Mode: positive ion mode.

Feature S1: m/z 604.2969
m/z 227.1026 : 37% [C10H15N2O4+], 233.1270 : 35%, 261.1248 : 66%, 326.1732 : 59%, 360.1938 : 37%, 441.2365 : 32%, 461.2405 : 25%, 489.2354 : 100% [C24H33N4O7+ loss of C5H9NO2], 490.2390 : 28%, 604.2971 : 46% [C29H42N5O9+ precursor]
Likely beta-casochemotide-1, CC(C)C(NC(=O)C1CCCN1C(=O)C(N)Cc1ccc(O)cc1)C(=O)NC(CCC(=O)O)C(=O)N1CCCC1C(=O)O or a close isomer (C29H41N5O9, [M+H]+). Likely class: Polypeptides. RT = 71 s.
Candidates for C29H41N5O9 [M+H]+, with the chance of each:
beta-casochemotide-1, CC(C)C(NC(=O)C1CCCN1C(=O)C(N)Cc1ccc(O)cc1)C(=O)NC(CCC(=O)O)C(=O)N1CCCC1C(=O)O 0.73
other 0.27

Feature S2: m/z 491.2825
m/z 217.1293 : 11% [C8H17N4O3+], 229.1534 : 100% [C11H21N2O3+], 230.1560 : 11%, 235.1420 : 12%, 245.1299 : 28%, 263.1371 : 34%, 264.1389 : 9%, 326.2059 : 11% [C16H28N3O4+ loss of C9H11NO2], 360.1887 : 12% [C19H26N3O4+ loss of C6H13NO2], 376.1721 : 37% [C20H26NO6+ loss of C5H13N3]
Best ion formula, uncertain: C25H39N4O6+. This spectrum alone may not be enough to confirm it. RT = 77 s.
Candidates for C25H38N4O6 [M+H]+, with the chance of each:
tyrosyl-l-valyl-l-prolyl-l-leucine, CC(C)CC(NC(=O)C1CCCN1C(=O)C(NC(=O)C(N)Cc1ccc(O)cc1)C(C)C)C(=O)O 0.15
CCC(C)C(NC(=O)C1CCCN1C(=O)C(NC(=O)C(N)Cc1ccc(O)cc1)C(C)C)C(=O)O (in silico) 0.04
other 0.81

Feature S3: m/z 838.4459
m/z 183.1450 : 13%, 230.1141 : 18%, 245.1265 : 10%, 252.1353 : 17% [C12H18N3O3+], 337.2246 : 55%, 365.2206 : 37%, 594.3253 : 58%, 595.3302 : 19%, 609.3415 : 15%, 838.4492 : 100% [C41H60N9O10+ precursor]
[M+H]+ of C41H59N9O10; a weak lead is CCC(C)C(NC(=O)C1CCCN1C(=O)CNC(=O)C1CCCN1C(=O)C(Cc1ccccc1)NC(=O)C1CCCN1)C(=O)N1CCCC1C(=O)NC(CC(N)=O)C(=O)O or something close to it. Likely class: Peptidomimetics. RT = 78 s.
Candidates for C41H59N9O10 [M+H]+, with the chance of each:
CCC(C)C(NC(=O)C1CCCN1C(=O)CNC(=O)C1CCCN1C(=O)C(Cc1ccccc1)NC(=O)C1CCCN1)C(=O)N1CCCC1C(=O)NC(CC(N)=O)C(=O)O 0.50
CC(C)CC(NC(=O)C1CCCN1C(=O)CNC(=O)C1CCCN1C(=O)C(Cc1ccccc1)NC(=O)C1CCCN1)C(=O)N1CCCC1C(=O)NC(CC(N)=O)C(=O)O (in silico) 0.05
other 0.45

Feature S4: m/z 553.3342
m/z 183.1444 : 7%, 211.1419 : 12%, 227.1045 : 5%, 244.1293 : 100% [C10H18N3O4+], 245.1169 : 39%, 283.1442 : 8% [C17H19N2O2+], 310.2119 : 7%, 343.1985 : 7%, 440.2498 : 5%, 553.3355 : 16% [C26H45N6O7+ precursor]
[M+H]+ of C26H44N6O7; a weak lead is CC(C)CC(N)C(=O)N1CCCC1C(=O)NC(C(=O)N1CCCC1C(=O)NC(CCC(N)=O)C(=O)O)C(C)C or something close to it. RT = 70 s.
Candidates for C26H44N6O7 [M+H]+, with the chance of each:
CC(C)CC(N)C(=O)N1CCCC1C(=O)NC(C(=O)N1CCCC1C(=O)NC(CCC(N)=O)C(=O)O)C(C)C 0.56
CCC(C)C(N)C(=O)N1CCCC1C(=O)NC(C(=O)N1CCCC1C(=O)NC(CCC(N)=O)C(=O)O)C(C)C (in silico) 0.05
other 0.39

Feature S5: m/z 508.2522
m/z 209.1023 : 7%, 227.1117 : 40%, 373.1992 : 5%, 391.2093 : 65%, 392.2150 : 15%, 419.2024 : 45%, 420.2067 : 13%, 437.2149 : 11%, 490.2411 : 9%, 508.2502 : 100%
Tentative formulas, best first: C21H38N3O11+, score 0.20. Neutral losses: H2O to 490.2411. RT = 47 s

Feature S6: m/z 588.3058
m/z 169.1289 : 34%, 197.1268 : 31%, 209.0914 : 14% [C10H13N2O3+], 263.1399 : 100% [C14H19N2O3+], 264.1431 : 22%, 326.1722 : 85%, 327.1747 : 18%, 344.1823 : 22%, 374.1727 : 17% [C19H24N3O5+], 588.3053 : 20% [C29H42N5O8+ precursor]
Likely CC(C)C(NC(=O)C1CCCN1)C(=O)NC(CCC(=O)O)C(=O)N1CCCC1C(=O)NC(Cc1ccccc1)C(=O)O or a close isomer (C29H41N5O8, [M+H]+). Likely class: Polypeptides. RT = 77 s.
Candidates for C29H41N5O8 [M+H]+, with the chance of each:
CC(C)C(NC(=O)C1CCCN1)C(=O)NC(CCC(=O)O)C(=O)N1CCCC1C(=O)NC(Cc1ccccc1)C(=O)O 0.77
other 0.23

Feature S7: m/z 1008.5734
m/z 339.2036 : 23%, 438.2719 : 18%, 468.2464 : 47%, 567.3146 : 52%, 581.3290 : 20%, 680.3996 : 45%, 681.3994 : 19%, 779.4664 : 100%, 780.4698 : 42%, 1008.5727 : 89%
[M+H]+ of C46H77N11O14; a weak lead is CCC(C)C(NC(=O)C(CCC(=O)O)NC(=O)C(CC(C)C)NC(=O)C(CCC(N)=O)NC(=O)C1CCCN1C(=O)C(N)C(C)C)C(=O)NC(C(=O)N1CCCC1C(=O)NC(CC(N)=O)C(=O)O)C(C)C or something close to it. RT = 77 s.
Candidates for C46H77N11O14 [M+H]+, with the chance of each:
CCC(C)C(NC(=O)C(CCC(=O)O)NC(=O)C(CC(C)C)NC(=O)C(CCC(N)=O)NC(=O)C1CCCN1C(=O)C(N)C(C)C)C(=O)NC(C(=O)N1CCCC1C(=O)NC(CC(N)=O)C(=O)O)C(C)C 0.63
other 0.37

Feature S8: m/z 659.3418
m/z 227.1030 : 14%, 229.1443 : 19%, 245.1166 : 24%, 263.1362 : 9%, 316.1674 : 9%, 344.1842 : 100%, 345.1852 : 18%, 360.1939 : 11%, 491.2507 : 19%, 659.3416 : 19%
Likely formula C32H46N6O9 ([M+H]+, ion C32H47N6O9+). Likely class: Carboxylic acids and derivatives. This scan alone may not settle the call. RT = 78 s.
Candidates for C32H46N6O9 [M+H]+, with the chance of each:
CC(N)C(=O)N1CCCC1C(=O)NC(Cc1ccccc1)C(=O)N1CCCC1C(=O)NC(CCC(=O)O)C(=O)NC(C(=O)O)C(C)C (in silico) 0.20
other 0.80

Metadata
Organism: Pseudomonas fluorescens
MS platform: micrOTOF-Q II
Sample metadata: material: bacterial culture extract; method: micrOTOF-Q II
Dataset: 370 UK Pseudomonas
